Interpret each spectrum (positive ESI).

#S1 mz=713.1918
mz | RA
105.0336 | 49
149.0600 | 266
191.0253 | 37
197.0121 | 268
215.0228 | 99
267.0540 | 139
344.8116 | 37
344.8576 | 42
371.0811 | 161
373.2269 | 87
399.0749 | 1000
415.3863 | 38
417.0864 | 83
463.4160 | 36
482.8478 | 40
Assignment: Ranked ion formulas (unconfirmed): C40H35NaO9P+ (81% of fragment height). RT 4.9 min.

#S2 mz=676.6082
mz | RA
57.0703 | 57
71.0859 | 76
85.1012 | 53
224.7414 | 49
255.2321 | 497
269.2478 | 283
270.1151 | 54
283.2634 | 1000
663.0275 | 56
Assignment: Ranked ion formulas (unconfirmed): C39H82NO7+ (81% of fragment height). Low-mass fragments fit 85.1012 C6H13+, 71.0859 C5H11+, 57.0703 C4H9+. RT 8.9 min.

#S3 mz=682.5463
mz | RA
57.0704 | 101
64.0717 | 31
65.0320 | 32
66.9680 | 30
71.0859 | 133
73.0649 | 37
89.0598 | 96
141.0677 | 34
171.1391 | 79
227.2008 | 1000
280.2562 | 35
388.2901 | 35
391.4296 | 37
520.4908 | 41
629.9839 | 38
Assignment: Low-mass fragments fit 89.0598 C4H9O2+, 71.0859 C5H11+, 57.0704 C4H9+. RT 7.3 min.

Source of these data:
Sample origin: Homo sapiens
Mass spectrometer: Q Exactive
Run details: clinical group: Staphylococcus aureus device infection; material: skin swab; method: C18 reverse phase, positive ESI, Q Exactive; treatment: bacteriophage therapy with antibiotics; extract: ethanol-water (1:1); time: day 9
Project: Bacteriophage
Accession: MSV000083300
